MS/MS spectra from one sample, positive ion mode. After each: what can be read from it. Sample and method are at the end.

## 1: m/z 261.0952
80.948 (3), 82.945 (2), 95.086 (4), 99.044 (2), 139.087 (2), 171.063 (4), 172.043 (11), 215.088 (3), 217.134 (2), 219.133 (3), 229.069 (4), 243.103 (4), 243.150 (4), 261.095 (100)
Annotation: Neutral losses: CH4O to 229.069. By mass alone: 139.087 C7H11N2O+, 99.044 C5H7O2+, 95.086 C7H11+. Formula: undetermined. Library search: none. RT 42 s.

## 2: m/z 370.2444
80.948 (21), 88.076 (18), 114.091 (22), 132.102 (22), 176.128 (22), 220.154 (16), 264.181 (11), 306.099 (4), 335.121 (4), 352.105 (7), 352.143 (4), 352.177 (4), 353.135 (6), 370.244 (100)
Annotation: Fragment formulas: 176.128 C8H18NO3+, 132.102 C6H14NO2+. Likely formula C16H35NO8 ([M+H]+, ion C16H36NO8+). RT 43 s.

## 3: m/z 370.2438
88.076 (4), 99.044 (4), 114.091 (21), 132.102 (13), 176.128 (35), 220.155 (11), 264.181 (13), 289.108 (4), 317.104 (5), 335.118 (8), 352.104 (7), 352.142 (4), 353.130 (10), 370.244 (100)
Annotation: Main product ions: 176.128 C8H18NO3+, 132.102 C6H14NO2+, 114.091 C6H12NO+. Likely formula C16H35NO8 ([M+H]+, ion C16H36NO8+). RT 143 s.

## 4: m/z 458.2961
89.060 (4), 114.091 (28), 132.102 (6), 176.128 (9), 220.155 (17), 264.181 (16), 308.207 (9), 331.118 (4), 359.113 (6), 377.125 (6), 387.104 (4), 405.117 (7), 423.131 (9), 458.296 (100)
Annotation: Main product ions: 264.181 C12H26NO5+, 220.155 C10H22NO4+, 114.091 C6H12NO+. Tentative composition C20H44NO10+. RT 185 s.

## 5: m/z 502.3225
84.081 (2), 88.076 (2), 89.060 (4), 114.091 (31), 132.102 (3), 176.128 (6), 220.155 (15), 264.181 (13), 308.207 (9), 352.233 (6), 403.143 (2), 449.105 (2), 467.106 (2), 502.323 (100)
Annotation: Peaks explained: 308.207 C14H30NO6+, 264.181 C12H26NO5+, 220.155 C10H22NO4+, 114.091 C6H12NO+. Tentative composition C22H48NO11+. RT 200 s.

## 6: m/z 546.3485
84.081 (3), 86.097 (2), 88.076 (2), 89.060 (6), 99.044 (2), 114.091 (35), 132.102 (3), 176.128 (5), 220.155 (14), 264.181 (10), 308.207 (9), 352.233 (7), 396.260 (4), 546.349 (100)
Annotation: Main product ions: 264.181 C12H26NO5+, 220.155 C10H22NO4+, 114.091 C6H12NO+. Likely formula C24H51NO12 ([M+H]+, ion C24H52NO12+). RT 214 s.
Ranked candidates for C24H51NO12 [M+H]+: OCCOCCOCCOCCOCCOCCNCCOCCOCCOCCOCCOCCO 16% | OCCOCCOCCOCCNCCOCCOCCOCCOCCOCCOCCOCCO 8% | OCCOCCOCCOCCOCCNCCOCCOCCOCCOCCOCCOCCO 4% | something else 72%

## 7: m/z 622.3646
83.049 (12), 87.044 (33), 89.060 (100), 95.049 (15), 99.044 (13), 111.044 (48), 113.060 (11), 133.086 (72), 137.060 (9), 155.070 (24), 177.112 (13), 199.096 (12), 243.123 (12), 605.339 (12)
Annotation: Neutral losses: NH3 to 605.339. Tentative formulas, best first: C26H56NO15+ 0.61. The first would be C26H52O15 as [M+NH4]+. Under C26H56NO15+: fragment formulas: 133.086 C6H13O3+, 89.060 C4H9O2+. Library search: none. RT 241 s.

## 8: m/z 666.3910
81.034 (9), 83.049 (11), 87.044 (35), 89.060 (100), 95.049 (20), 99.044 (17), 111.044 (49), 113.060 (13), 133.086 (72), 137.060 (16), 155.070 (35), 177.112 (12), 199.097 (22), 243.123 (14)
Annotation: By mass alone: 133.086 C6H13O3+, 111.044 C6H7O2+, 89.060 C4H9O2+. Tentative formulas, best first: C28H60NO16+ 0.51. The first would be C28H56O16 as [M+NH4]+. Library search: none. RT 245 s.

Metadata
Source given for the study: environmental samples
Acquired on: Q Exactive
Study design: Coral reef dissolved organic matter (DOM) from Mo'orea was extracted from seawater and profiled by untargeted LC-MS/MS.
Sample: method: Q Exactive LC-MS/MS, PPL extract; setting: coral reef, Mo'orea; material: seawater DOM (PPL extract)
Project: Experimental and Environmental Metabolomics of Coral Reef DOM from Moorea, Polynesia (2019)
